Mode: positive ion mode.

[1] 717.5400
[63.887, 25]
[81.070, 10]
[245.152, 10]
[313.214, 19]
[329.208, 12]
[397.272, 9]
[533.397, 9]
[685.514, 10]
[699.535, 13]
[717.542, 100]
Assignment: By mass alone: 81.070 C6H9+. Formula: undetermined. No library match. RT 483 s.

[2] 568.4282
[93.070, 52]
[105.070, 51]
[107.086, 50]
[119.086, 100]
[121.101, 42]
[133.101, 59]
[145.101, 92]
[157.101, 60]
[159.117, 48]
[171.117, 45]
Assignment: By mass alone: 171.117 C13H15+, 159.117 C12H15+, 157.101 C12H13+, 145.101 C11H13+, 119.086 C9H11+, 107.086 C8H11+, 105.070 C8H9+, 93.070 C7H9+. Formula: undetermined. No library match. RT 485 s.

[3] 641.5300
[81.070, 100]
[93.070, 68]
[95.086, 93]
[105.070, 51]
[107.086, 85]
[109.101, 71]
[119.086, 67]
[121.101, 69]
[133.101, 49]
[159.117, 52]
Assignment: By mass alone: 159.117 C12H15+, 119.086 C9H11+, 109.101 C8H13+, 107.086 C8H11+, 105.070 C8H9+, 95.086 C7H11+, 93.070 C7H9+, 81.070 C6H9+. Formula: undetermined. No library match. RT 486 s.

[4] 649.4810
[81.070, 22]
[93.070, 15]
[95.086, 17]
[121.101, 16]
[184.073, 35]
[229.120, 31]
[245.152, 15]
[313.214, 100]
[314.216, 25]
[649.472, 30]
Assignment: By mass alone: 95.086 C7H11+, 93.070 C7H9+, 81.070 C6H9+. Formula: undetermined. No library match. RT 491 s.

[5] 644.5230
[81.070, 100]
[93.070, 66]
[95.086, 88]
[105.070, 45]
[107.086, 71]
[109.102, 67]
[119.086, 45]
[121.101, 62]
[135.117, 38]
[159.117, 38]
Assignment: By mass alone: 159.117 C12H15+, 119.086 C9H11+, 109.102 C8H13+, 107.086 C8H11+, 105.070 C8H9+, 95.086 C7H11+, 93.070 C7H9+. Formula: undetermined. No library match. RT 487 s.

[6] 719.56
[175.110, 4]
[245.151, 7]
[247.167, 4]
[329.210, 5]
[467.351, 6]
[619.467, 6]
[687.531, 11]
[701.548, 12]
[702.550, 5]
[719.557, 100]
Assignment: Formula: undetermined. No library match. RT 487 s.

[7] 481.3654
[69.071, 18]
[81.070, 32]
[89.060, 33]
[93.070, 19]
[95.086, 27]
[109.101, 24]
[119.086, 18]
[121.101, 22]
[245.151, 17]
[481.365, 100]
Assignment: By mass alone: 119.086 C9H11+, 109.101 C8H13+, 95.086 C7H11+, 93.070 C7H9+, 89.060 C4H9O2+, 81.070 C6H9+. Formula: undetermined. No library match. RT 483 s.

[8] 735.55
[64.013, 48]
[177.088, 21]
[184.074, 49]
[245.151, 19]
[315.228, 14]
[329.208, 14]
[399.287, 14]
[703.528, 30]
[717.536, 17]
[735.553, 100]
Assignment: Formula: undetermined. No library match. RT 488 s.

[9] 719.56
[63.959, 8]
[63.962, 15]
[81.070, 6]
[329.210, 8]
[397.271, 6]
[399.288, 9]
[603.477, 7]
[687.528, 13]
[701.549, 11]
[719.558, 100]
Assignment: By mass alone: 81.070 C6H9+. Formula: undetermined. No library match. RT 491 s.

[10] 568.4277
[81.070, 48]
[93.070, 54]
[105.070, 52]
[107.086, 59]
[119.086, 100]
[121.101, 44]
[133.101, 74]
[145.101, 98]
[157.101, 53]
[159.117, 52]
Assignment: By mass alone: 159.117 C12H15+, 157.101 C12H13+, 145.101 C11H13+, 119.086 C9H11+, 107.086 C8H11+, 105.070 C8H9+, 93.070 C7H9+, 81.070 C6H9+. Formula: undetermined. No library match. RT 488 s.

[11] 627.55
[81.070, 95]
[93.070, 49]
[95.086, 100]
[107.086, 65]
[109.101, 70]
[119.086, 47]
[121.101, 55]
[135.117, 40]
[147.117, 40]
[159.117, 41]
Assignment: By mass alone: 159.117 C12H15+, 147.117 C11H15+, 119.086 C9H11+, 109.101 C8H13+, 107.086 C8H11+, 95.086 C7H11+, 93.070 C7H9+, 81.070 C6H9+. Formula: undetermined. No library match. RT 487 s.

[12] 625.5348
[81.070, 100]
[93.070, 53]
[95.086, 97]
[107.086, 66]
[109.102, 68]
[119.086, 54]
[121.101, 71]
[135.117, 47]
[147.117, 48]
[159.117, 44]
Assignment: By mass alone: 159.117 C12H15+, 147.117 C11H15+, 119.086 C9H11+, 109.102 C8H13+, 107.086 C8H11+, 95.086 C7H11+, 93.070 C7H9+. Formula: undetermined. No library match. RT 488 s.

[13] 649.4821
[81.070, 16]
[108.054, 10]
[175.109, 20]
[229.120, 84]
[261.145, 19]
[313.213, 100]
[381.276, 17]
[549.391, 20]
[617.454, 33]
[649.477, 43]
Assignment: By mass alone: 81.070 C6H9+. Formula: undetermined. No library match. RT 489 s.

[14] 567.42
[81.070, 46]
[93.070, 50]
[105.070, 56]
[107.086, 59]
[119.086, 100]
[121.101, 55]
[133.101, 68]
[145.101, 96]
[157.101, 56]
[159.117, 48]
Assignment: By mass alone: 159.117 C12H15+, 157.101 C12H13+, 145.101 C11H13+, 119.086 C9H11+, 107.086 C8H11+, 105.070 C8H9+, 93.070 C7H9+, 81.070 C6H9+. Formula: undetermined. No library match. RT 486 s.

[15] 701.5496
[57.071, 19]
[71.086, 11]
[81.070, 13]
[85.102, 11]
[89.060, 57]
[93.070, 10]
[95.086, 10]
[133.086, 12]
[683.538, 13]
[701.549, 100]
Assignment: By mass alone: 95.086 C7H11+, 93.070 C7H9+, 89.060 C4H9O2+, 85.102 C6H13+, 81.070 C6H9+. Formula: undetermined. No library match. RT 489 s.

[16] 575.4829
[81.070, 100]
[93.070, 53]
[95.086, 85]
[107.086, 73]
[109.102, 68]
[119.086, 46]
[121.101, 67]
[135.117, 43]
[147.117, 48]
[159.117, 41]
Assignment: By mass alone: 159.117 C12H15+, 147.117 C11H15+, 119.086 C9H11+, 109.102 C8H13+, 107.086 C8H11+, 95.086 C7H11+, 93.070 C7H9+, 81.070 C6H9+. Formula: undetermined. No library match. RT 488 s.

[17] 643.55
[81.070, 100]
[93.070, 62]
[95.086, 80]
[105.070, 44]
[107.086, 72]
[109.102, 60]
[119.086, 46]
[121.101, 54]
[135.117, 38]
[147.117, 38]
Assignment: By mass alone: 147.117 C11H15+, 119.086 C9H11+, 109.102 C8H13+, 107.086 C8H11+, 105.070 C8H9+, 95.086 C7H11+, 93.070 C7H9+. Formula: undetermined. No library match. RT 489 s.

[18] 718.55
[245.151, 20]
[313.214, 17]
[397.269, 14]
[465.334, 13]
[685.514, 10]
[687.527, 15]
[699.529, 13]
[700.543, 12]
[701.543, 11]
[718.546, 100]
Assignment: Formula: undetermined. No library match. RT 487 s.

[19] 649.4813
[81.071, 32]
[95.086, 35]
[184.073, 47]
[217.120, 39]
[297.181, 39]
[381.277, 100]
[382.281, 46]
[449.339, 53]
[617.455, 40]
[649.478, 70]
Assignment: By mass alone: 95.086 C7H11+. Formula: undetermined. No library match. RT 487 s.

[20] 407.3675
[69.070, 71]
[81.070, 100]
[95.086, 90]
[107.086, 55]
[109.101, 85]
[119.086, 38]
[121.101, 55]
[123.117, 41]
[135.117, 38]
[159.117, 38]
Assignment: By mass alone: 159.117 C12H15+, 123.117 C9H15+, 119.086 C9H11+, 109.101 C8H13+, 107.086 C8H11+, 95.086 C7H11+, 81.070 C6H9+. Formula: undetermined. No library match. RT 488 s.

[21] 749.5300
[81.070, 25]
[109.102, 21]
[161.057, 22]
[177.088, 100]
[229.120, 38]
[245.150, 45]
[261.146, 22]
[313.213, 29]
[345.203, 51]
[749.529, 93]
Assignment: By mass alone: 109.102 C8H13+, 81.070 C6H9+. Formula: undetermined. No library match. RT 486 s.

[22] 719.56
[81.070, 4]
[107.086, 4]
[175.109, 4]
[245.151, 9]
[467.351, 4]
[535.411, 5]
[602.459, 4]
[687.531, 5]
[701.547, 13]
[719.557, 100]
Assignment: By mass alone: 81.070 C6H9+. Formula: undetermined. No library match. RT 484 s.

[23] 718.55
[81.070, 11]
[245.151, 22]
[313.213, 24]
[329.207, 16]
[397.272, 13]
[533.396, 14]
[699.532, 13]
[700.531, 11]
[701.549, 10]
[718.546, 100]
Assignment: By mass alone: 81.070 C6H9+. Formula: undetermined. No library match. RT 483 s.

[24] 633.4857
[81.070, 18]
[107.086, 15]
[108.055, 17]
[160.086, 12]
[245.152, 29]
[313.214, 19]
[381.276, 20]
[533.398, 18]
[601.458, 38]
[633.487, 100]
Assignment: By mass alone: 107.086 C8H11+. Formula: undetermined. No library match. RT 491 s.

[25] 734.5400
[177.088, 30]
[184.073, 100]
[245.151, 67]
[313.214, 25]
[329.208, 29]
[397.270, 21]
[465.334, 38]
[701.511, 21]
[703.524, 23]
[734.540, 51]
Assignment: Formula: undetermined. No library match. RT 486 s.

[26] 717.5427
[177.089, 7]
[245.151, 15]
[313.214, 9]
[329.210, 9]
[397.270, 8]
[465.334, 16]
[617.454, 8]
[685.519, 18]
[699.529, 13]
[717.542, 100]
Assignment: Formula: undetermined. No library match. RT 490 s.

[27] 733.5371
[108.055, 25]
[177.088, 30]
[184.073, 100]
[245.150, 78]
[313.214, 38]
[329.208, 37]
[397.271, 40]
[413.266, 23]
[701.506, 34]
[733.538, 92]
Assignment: Formula: undetermined. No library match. RT 484 s.

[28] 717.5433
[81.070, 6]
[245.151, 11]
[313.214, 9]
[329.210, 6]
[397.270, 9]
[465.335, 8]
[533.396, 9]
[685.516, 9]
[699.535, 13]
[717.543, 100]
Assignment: Formula: undetermined. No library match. RT 486 s.

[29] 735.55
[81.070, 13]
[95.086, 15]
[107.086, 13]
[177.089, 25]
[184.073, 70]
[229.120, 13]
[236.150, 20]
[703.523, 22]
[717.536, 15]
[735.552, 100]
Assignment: By mass alone: 107.086 C8H11+, 95.086 C7H11+. Formula: undetermined. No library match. RT 491 s.

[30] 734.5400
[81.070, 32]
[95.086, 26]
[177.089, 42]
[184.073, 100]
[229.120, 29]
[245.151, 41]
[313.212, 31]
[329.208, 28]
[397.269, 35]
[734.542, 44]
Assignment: By mass alone: 95.086 C7H11+, 81.070 C6H9+. Formula: undetermined. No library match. RT 489 s.

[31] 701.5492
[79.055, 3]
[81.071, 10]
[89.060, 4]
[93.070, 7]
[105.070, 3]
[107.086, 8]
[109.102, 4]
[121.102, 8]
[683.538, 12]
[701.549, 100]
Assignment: By mass alone: 109.102 C8H13+, 105.070 C8H9+, 93.070 C7H9+, 89.060 C4H9O2+. Formula: undetermined. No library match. RT 485 s.

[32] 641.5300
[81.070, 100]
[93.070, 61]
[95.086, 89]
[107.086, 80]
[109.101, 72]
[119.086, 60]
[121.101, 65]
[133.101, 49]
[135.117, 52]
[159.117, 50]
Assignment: By mass alone: 159.117 C12H15+, 119.086 C9H11+, 109.101 C8H13+, 107.086 C8H11+, 95.086 C7H11+, 93.070 C7H9+, 81.070 C6H9+. Formula: undetermined. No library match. RT 490 s.

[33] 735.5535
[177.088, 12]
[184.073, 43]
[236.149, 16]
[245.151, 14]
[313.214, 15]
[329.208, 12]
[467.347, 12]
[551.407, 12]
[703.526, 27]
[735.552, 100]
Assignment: Formula: undetermined. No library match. RT 484 s.

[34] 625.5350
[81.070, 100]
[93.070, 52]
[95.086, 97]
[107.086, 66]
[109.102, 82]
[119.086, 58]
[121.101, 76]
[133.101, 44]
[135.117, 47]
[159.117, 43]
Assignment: By mass alone: 159.117 C12H15+, 119.086 C9H11+, 109.102 C8H13+, 107.086 C8H11+, 95.086 C7H11+, 93.070 C7H9+. Formula: undetermined. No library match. RT 485 s.

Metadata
Source: Euphorbiaceae
Mass spectrometer: Q-Exactive Plus
Preparation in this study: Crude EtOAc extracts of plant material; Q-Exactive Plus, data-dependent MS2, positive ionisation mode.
Material: plant crude extract
Setting: New Caledonia
Extract: ethyl acetate
Method: Q-Exactive Plus, ddMS2, positive mode
Dataset: New Caledonian Euphorbiaceae part1
Keywords: euphorbiaceae, new-caledonia
MassIVE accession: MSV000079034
